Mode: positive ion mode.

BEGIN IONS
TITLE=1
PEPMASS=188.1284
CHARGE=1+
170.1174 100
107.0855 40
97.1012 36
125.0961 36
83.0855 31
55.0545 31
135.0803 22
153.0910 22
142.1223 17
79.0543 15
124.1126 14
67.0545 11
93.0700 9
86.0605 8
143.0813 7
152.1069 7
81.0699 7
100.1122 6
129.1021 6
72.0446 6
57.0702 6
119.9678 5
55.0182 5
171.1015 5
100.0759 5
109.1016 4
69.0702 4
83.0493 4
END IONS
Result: Tentatively 9-amino-9-oxononanoic acid, NC(=O)CCCCCCCC(=O)O (C9H17NO3, [M+H]+). Class: Fatty Acyls. Estimated probability 0.51. RT = 4.0 min.
Possible structures for C9H17NO3 [M+H]+ (probability): 9-amino-9-oxononanoic acid, NC(=O)CCCCCCCC(=O)O, p=0.51 | 8-amino-7-oxononanoic acid, CC(N)C(=O)CCCCCC(=O)O, p=0.07 | 8-amino-2-methyl-8-oxooctanoic acid, CC(CCCCCC(N)=O)C(=O)O, p=0.05 | none of these, p=0.37
Assigned peaks: 171.1015 C9H15O3+ loss of NH3 | 170.1174 C9H16NO2+ loss of H2O | 153.0910 C9H13O2+ loss of H2O + NH3 | 152.1069 C9H14NO+ loss of 2 H2O | 142.1223 C8H16NO+ loss of CH2O2 | 135.0803 C9H11O+ loss of 2 H2O + NH3 | 125.0961 C8H13O+ loss of CH5NO2 | 124.1126 C8H14N+ loss of CH2O2 + H2O | 109.1016 C8H13+ loss of CH5NO3 | 107.0855 C8H11+ loss of CH7NO3 | 100.1122 C6H14N+ loss of C3H4O3 | 100.0759 C5H10NO+ loss of C4H8O2 | 97.1012 C7H13+ loss of C2H5NO3 | 93.0700 C7H9+ loss of C2H9NO3 | 86.0605 C4H8NO+ loss of C5H10O2 | 83.0855 C6H11+ loss of C3H7NO3 | 81.0699 C6H9+ loss of C3H9NO3 | 79.0543 C6H7+ loss of C3H11NO3 | 72.0446 C3H6NO+ loss of C6H12O2 | 69.0702 C5H9+ loss of C4H9NO3 | 67.0545 C5H7+ loss of C4H11NO3 | 57.0702 C4H9+ loss of C5H9NO3 | 55.0545 C4H7+ loss of C5H11NO3 | 55.0182 C3H3O+ loss of C6H15NO2

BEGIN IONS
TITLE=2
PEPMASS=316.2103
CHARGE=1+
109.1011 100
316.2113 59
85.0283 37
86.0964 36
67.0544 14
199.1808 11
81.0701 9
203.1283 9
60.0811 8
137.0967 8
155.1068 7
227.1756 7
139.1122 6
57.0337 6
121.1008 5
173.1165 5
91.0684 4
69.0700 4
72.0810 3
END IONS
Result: A weak lead: CAR 9:1;O, C16H29NO5, [M+H]+. Estimated probability 0.55. RT = 4.0 min.
Assigned peaks: 316.2113 C16H30NO5+ precursor | 203.1283 C10H19O4+ loss of C6H11NO | 173.1165 C9H17O3+ loss of C7H13NO2 | 155.1068 C9H15O2+ loss of C7H15NO3 | 139.1122 C9H15O+ loss of C7H15NO4 | 137.0967 C9H13O+ loss of C7H17NO4 | 121.1008 C9H13+ loss of C7H17NO5 | 109.1011 C8H13+ | 86.0964 C5H12N+ | 85.0283 C4H5O2+ | 81.0701 C6H9+ | 67.0544 C5H7+ | 60.0811 C3H10N+ | 57.0337 C3H5O+

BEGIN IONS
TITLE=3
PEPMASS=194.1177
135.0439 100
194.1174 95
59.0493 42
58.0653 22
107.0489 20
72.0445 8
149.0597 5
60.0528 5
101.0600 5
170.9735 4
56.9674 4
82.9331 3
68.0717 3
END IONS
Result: Tentatively (4-carboxyphenyl)methyl-trimethylazanium, C[N+](C)(C)Cc1ccc(C(=O)O)cc1 (C11H16NO2, [M]+). Estimated probability 0.54. RT = 4.1 min.
Possible structures for C11H16NO2 [M]+ (probability): (4-carboxyphenyl)methyl-trimethylazanium, C[N+](C)(C)Cc1ccc(C(=O)O)cc1, p=0.54 | (3-carboxyphenyl)methyl-trimethylazanium, C[N+](C)(C)Cc1cccc(C(=O)O)c1, p=0.06 | none of these, p=0.40
Assigned peaks: 194.1174 C11H16NO2+ precursor | 149.0597 C9H9O2+ loss of C2H7N | 135.0439 C8H7O2+ loss of C3H9N | 107.0489 C7H7O+ loss of C4H9NO | 101.0600 C5H9O2+ loss of C6H7N | 72.0445 C3H6NO+ loss of C8H10O | 59.0493 C3H7O+ loss of C8H9NO | 58.0653 C3H8N+ loss of C8H8O2

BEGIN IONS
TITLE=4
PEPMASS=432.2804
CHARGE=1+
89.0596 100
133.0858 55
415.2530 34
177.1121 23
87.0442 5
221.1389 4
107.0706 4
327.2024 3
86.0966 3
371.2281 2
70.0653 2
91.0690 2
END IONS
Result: [M+NH4]+ of C18H38O10, probably Nonaethylene glycol, OCCOCCOCCOCCOCCOCCOCCOCCOCCO. Class: Organooxygen compounds. Estimated probability 0.88. RT = 4.1 min.
Possible structures for C18H38O10 [M+NH4]+ (probability): Nonaethylene glycol, OCCOCCOCCOCCOCCOCCOCCOCCOCCO, p=0.88 | none of these, p=0.12
Assigned peaks: 415.2530 C18H39O10+ loss of NH3 | 221.1389 C10H21O5+ from *CCOCCOCCOCCOCCO | 177.1121 C8H17O4+ from *CCOCCOCCOCCO | 133.0858 C6H13O3+ from *CCOCCOCCO | 89.0596 C4H9O2+ from *CCOCCO | 87.0442 C4H7O2+

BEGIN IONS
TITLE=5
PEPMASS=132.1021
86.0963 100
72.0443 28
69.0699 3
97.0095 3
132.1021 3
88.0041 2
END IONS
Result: Tentatively Leucine, CC(C)CC(N)C(=O)O or a related isomer (C6H13NO2, [M+H]+). Class: Carboxylic acids and derivatives. Estimated probability 0.68. RT = 4.1 min.
Possible structures for C6H13NO2 [M+H]+ (probability): Leucine, CC(C)CC(N)C(=O)O, p=0.68 | Isoleucine, CCC(C)C(N)C(=O)O, p=0.04 | none of these, p=0.28
Assigned peaks: 132.1021 C6H14NO2+ precursor | 86.0963 C5H12N+ loss of CH2O2 | 72.0443 C3H6NO+ loss of C3H8O

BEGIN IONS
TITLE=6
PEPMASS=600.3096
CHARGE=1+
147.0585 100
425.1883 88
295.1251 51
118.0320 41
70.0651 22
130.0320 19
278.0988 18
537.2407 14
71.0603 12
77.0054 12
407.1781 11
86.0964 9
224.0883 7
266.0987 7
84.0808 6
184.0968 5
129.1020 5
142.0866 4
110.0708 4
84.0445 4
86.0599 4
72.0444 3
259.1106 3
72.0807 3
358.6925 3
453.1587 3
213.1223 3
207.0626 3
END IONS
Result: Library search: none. Tentative formulas, best first: C32H46N3O6S+, score 0.21. Low-mass fragments fit 86.0964 C5H12N+, 84.0808 C5H10N+, 71.0603 C3H7N2+, 70.0651 C4H8N+. Commonly read as 70.0651 (proline immonium), though other structures fit. RT = 4.1 min

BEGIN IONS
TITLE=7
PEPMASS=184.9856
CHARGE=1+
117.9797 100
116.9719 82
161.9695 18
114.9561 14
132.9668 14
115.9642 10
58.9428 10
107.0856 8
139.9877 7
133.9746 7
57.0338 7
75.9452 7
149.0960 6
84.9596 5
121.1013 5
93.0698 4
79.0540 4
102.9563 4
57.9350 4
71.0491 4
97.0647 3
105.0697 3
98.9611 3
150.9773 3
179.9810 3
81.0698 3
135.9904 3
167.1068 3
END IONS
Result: Reads as inorganic or metal-containing ion. Estimated probability 0.80. RT = 4.1 min

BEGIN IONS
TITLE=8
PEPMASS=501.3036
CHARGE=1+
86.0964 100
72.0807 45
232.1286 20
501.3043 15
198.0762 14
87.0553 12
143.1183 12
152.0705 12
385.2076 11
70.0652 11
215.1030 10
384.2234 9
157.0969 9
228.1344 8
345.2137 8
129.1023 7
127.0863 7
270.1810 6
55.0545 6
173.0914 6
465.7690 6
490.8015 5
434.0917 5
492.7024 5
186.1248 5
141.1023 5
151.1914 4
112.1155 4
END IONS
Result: C22H41N6O7+; most likely C22H40N6O7 as [M+H]+. No structure assigned. Estimated probability 0.82. RT = 4.1 min.
Possible structures for C22H40N6O7 [M+H]+ (probability): CC(C)CC(NC(=O)CNC(=O)C(N)C(C)C)C(=O)NC(CC(N)=O)C(=O)NC(C(=O)O)C(C)C (in silico), p=0.18 | none of these, p=0.82
Assigned peaks: 501.3043 C22H41N6O7+ precursor | 385.2076 C17H29N4O6+ loss of C5H12N2O | 384.2234 C17H30N5O5+ loss of C5H11NO2 | 345.2137 C15H29N4O5+ loss of C7H12N2O2 | 270.1810 C13H24N3O3+ | 232.1286 C9H18N3O4+ | 228.1344 C10H18N3O3+ | 198.0762 C9H12NO4+ | 173.0914 C7H13N2O3+ | 157.0969 C7H13N2O2+ | 152.0705 C8H10NO2+ | 143.1183 C7H15N2O+ | 141.1023 C7H13N2O+ | 129.1023 C6H13N2O+ | 127.0863 C6H11N2O+ | 87.0553 C3H7N2O+ | 86.0964 C5H12N+ | 72.0807 C4H10N+ | 70.0652 C4H8N+ | 55.0545 C4H7+

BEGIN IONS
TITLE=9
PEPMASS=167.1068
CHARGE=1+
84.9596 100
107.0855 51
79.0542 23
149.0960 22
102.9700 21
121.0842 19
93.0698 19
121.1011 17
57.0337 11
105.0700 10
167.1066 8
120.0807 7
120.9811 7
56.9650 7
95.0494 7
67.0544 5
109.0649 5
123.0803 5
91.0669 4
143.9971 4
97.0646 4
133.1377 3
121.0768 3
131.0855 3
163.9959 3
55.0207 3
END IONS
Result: C10H15O2+; most likely C10H14O2 as [M+H]+. No structure assigned. Estimated probability 0.81. RT = 4.1 min.
Assigned peaks: 167.1066 C10H15O2+ precursor | 149.0960 C10H13O+ loss of H2O | 123.0803 C8H11O+ loss of C2H4O | 121.1011 C9H13+ loss of CH2O2 | 109.0649 C7H9O+ loss of C3H6O | 107.0855 C8H11+ loss of C2H4O2 | 105.0700 C8H9+ loss of C2H6O2 | 95.0494 C6H7O+ loss of C4H8O | 93.0698 C7H9+ loss of C3H6O2 | 79.0542 C6H7+ loss of C4H8O2 | 67.0544 C5H7+ loss of C5H8O2 | 57.0337 C3H5O+ loss of C7H10O

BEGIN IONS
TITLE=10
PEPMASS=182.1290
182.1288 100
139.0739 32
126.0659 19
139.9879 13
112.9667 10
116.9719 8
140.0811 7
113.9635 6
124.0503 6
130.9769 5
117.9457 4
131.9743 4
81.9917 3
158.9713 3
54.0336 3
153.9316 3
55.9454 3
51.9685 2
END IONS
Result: C9H16N3O+; most likely C9H15N3O as [M+H]+. No structure assigned. This scan alone may not settle the call. Estimated probability 0.82. RT = 4.1 min.
Assigned peaks: 182.1288 C9H16N3O+ precursor | 140.0811 C6H10N3O+ loss of C3H6 | 139.0739 C6H9N3O+• | 126.0659 C5H8N3O+ loss of C4H8 | 124.0503 C5H6N3O+ loss of C4H10 | 54.0336 C3H4N+ loss of C6H12N2O

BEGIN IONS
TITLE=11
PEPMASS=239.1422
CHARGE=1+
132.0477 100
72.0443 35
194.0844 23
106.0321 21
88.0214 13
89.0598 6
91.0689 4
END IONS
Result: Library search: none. Tentative formulas, best first: C9H23N2O3S+, score 0.17. Precursor loses C2H7N to 194.0844. Low-mass fragments fit 89.0598 C4H9O2+. RT = 4.1 min

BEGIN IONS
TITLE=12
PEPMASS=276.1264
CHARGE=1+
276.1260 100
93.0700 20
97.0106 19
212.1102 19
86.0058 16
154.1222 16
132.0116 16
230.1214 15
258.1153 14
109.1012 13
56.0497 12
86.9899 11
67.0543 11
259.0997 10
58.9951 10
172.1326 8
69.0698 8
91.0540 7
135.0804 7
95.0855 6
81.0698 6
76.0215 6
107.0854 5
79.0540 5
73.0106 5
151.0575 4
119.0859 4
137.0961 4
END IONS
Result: Tentatively 2-(7-carboxyheptyl)-1,3-thiazolidine-4-carboxylic acid, O=C(O)CCCCCCCC1NC(C(=O)O)CS1 (C12H21NO4S, [M+H]+). Class: Carboxylic acids and derivatives. Estimated probability 0.67. RT = 4.1 min.
Possible structures for C12H21NO4S [M+H]+ (probability): 2-(7-carboxyheptyl)-1,3-thiazolidine-4-carboxylic acid, O=C(O)CCCCCCCC1NC(C(=O)O)CS1, p=0.67 | none of these, p=0.33
Assigned peaks: 276.1260 C12H22NO4S+ precursor | 259.0997 C12H19O4S+ loss of NH3 | 258.1153 C12H20NO3S+ loss of H2O | 230.1214 C11H20NO2S+ loss of CH2O2 | 212.1102 C11H18NOS+ loss of CH2O2 + H2O | 172.1326 C9H18NO2+ loss of C3H4O2S | 154.1222 C9H16NO+ loss of C3H6O3S | 151.0575 C9H11S+ loss of C3H11NO4 | 137.0961 C9H13O+ loss of C3H9NO3S | 135.0804 C9H11O+ loss of C3H11NO3S | 132.0116 C4H6NO2S+ loss of C8H16O2 | 119.0859 C9H11+ loss of C3H11NO4S | 109.1012 C8H13+ loss of C4H9NO4S | 107.0854 C8H11+ loss of C4H11NO4S | 97.0106 C5H5S+ loss of C7H17NO4 | 95.0855 C7H11+ loss of C5H11NO4S | 93.0700 C7H9+ loss of C5H13NO4S | 91.0540 C7H7+ loss of C5H15NO4S | 86.9899 C3H3OS+ loss of C9H19NO3 | 86.0058 C3H4NS+ loss of C9H18O4 | 81.0698 C6H9+ loss of C6H13NO4S | 79.0540 C6H7+ loss of C6H15NO4S | 76.0215 C2H6NS+ | 73.0106 C3H5S+ | 69.0698 C5H9+ | 67.0543 C5H7+ | 58.9951 C2H3S+ | 56.0497 C3H6N+

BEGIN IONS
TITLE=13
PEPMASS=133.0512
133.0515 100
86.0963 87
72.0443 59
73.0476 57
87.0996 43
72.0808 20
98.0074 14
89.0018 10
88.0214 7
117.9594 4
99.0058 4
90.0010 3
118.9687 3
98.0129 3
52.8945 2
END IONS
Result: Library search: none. No confident formula. Low-mass fragments fit 72.0808 C4H10N+, 72.0443 C3H6NO+. RT = 4.1 min

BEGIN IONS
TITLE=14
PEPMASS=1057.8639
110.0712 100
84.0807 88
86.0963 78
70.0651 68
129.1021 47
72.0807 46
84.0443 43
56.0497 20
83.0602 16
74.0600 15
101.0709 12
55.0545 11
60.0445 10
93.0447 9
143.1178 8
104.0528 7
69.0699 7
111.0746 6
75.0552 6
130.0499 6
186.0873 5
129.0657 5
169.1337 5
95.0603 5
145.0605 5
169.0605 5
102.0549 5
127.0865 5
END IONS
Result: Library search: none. No confident formula. Low-mass fragments fit 169.1337 C9H17N2O+, 143.1178 C7H15N2O+, 130.0499 C5H8NO3+, 129.1021 C6H13N2O+, 129.0657 C5H9N2O2+, 110.0712 C5H8N3+, 101.0709 C4H9N2O+, 93.0447 C5H5N2+, 86.0963 C5H12N+, 84.0807 C5H10N+, 84.0443 C4H6NO+, 83.0602 C4H7N2+, 75.0552 C2H7N2O+, 74.0600 C3H8NO+, 72.0807 C4H10N+, 70.0651 C4H8N+, 69.0699 C5H9+, 60.0445 C2H6NO+, 56.0497 C3H6N+, 55.0545 C4H7+. Commonly read as 110.0712 (histidine immonium), 86.0963 (leucine or isoleucine immonium), 84.0807 (lysine or pipecolate immonium), though other structures fit. RT = 4.1 min

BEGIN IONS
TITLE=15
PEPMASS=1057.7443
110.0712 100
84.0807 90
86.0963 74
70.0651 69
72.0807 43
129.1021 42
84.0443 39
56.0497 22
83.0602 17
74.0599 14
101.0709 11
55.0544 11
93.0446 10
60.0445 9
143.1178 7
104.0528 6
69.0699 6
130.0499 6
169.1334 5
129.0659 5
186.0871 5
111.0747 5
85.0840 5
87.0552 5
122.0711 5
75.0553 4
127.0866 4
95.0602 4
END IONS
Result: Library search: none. No confident formula. Low-mass fragments fit 169.1334 C9H17N2O+, 143.1178 C7H15N2O+, 130.0499 C5H8NO3+, 129.1021 C6H13N2O+, 129.0659 C5H9N2O2+, 110.0712 C5H8N3+, 101.0709 C4H9N2O+, 93.0446 C5H5N2+, 87.0552 C3H7N2O+, 86.0963 C5H12N+, 84.0807 C5H10N+, 84.0443 C4H6NO+, 83.0602 C4H7N2+, 74.0599 C3H8NO+, 72.0807 C4H10N+, 70.0651 C4H8N+, 69.0699 C5H9+, 60.0445 C2H6NO+, 56.0497 C3H6N+, 55.0544 C4H7+. Commonly read as 110.0712 (histidine immonium), 86.0963 (leucine or isoleucine immonium), 84.0807 (lysine or pipecolate immonium), though other structures fit. RT = 4.2 min

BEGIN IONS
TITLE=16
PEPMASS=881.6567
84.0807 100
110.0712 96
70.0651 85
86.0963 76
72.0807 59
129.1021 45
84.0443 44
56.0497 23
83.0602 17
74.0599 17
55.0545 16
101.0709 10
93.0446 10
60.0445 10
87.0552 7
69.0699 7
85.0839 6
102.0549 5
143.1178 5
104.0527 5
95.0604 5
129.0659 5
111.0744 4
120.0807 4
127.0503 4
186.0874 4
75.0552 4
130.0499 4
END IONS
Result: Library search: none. No confident formula. Low-mass fragments fit 143.1178 C7H15N2O+, 129.1021 C6H13N2O+, 110.0712 C5H8N3+, 102.0549 C4H8NO2+, 101.0709 C4H9N2O+, 93.0446 C5H5N2+, 87.0552 C3H7N2O+, 86.0963 C5H12N+, 84.0807 C5H10N+, 84.0443 C4H6NO+, 83.0602 C4H7N2+, 74.0599 C3H8NO+, 72.0807 C4H10N+, 70.0651 C4H8N+, 69.0699 C5H9+, 60.0445 C2H6NO+, 56.0497 C3H6N+, 55.0545 C4H7+. Commonly read as 110.0712 (histidine immonium), 86.0963 (leucine or isoleucine immonium), 84.0807 (lysine or pipecolate immonium), though other structures fit. RT = 4.2 min

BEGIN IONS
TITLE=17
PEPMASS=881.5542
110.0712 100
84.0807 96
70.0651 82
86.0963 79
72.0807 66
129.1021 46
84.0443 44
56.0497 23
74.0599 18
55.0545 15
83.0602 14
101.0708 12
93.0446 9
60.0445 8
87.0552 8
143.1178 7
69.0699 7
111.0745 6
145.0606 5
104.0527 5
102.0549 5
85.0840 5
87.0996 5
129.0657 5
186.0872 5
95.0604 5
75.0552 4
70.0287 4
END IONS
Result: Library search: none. No confident formula. Low-mass fragments fit 145.0606 C5H9N2O3+, 143.1178 C7H15N2O+, 129.1021 C6H13N2O+, 110.0712 C5H8N3+, 102.0549 C4H8NO2+, 101.0708 C4H9N2O+, 93.0446 C5H5N2+, 87.0552 C3H7N2O+, 86.0963 C5H12N+, 84.0807 C5H10N+, 84.0443 C4H6NO+, 83.0602 C4H7N2+, 74.0599 C3H8NO+, 72.0807 C4H10N+, 70.0651 C4H8N+, 69.0699 C5H9+, 60.0445 C2H6NO+, 56.0497 C3H6N+, 55.0545 C4H7+. Commonly read as 110.0712 (histidine immonium), 86.0963 (leucine or isoleucine immonium), 84.0807 (lysine or pipecolate immonium), though other structures fit. RT = 4.2 min

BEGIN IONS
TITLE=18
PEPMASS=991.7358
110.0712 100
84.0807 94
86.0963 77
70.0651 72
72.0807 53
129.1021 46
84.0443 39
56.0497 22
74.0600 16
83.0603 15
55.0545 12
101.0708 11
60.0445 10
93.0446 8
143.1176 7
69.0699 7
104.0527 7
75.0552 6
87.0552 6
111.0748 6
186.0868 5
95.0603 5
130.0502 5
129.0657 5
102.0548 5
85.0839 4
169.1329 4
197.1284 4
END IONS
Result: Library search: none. No confident formula. Low-mass fragments fit 143.1176 C7H15N2O+, 129.1021 C6H13N2O+, 110.0712 C5H8N3+, 101.0708 C4H9N2O+, 93.0446 C5H5N2+, 87.0552 C3H7N2O+, 86.0963 C5H12N+, 84.0807 C5H10N+, 84.0443 C4H6NO+, 83.0603 C4H7N2+, 75.0552 C2H7N2O+, 74.0600 C3H8NO+, 72.0807 C4H10N+, 70.0651 C4H8N+, 69.0699 C5H9+, 60.0445 C2H6NO+, 56.0497 C3H6N+, 55.0545 C4H7+. Commonly read as 110.0712 (histidine immonium), 86.0963 (leucine or isoleucine immonium), 84.0807 (lysine or pipecolate immonium), though other structures fit. RT = 4.2 min

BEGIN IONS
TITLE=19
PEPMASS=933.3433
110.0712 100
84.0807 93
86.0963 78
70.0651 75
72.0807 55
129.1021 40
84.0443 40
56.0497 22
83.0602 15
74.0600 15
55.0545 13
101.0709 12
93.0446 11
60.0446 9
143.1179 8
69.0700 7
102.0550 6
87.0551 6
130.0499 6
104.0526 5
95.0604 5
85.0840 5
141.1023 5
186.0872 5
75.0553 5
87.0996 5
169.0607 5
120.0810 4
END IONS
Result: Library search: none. No confident formula. Low-mass fragments fit 143.1179 C7H15N2O+, 130.0499 C5H8NO3+, 129.1021 C6H13N2O+, 110.0712 C5H8N3+, 102.0550 C4H8NO2+, 101.0709 C4H9N2O+, 95.0604 C5H7N2+, 93.0446 C5H5N2+, 87.0551 C3H7N2O+, 86.0963 C5H12N+, 84.0807 C5H10N+, 84.0443 C4H6NO+, 83.0602 C4H7N2+, 74.0600 C3H8NO+, 72.0807 C4H10N+, 70.0651 C4H8N+, 69.0700 C5H9+, 60.0446 C2H6NO+, 56.0497 C3H6N+, 55.0545 C4H7+. Commonly read as 110.0712 (histidine immonium), 86.0963 (leucine or isoleucine immonium), 84.0807 (lysine or pipecolate immonium), though other structures fit. RT = 4.2 min

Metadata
Organism: Mus musculus
MS platform: Q Exactive
Study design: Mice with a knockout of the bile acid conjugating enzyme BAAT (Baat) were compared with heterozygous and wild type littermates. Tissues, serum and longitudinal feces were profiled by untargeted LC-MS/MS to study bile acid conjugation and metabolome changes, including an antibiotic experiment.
Sample: extract: 70% methanol; genotype: Baat knockout; material: kidney
Study: BAAT knockout mouse metabolome
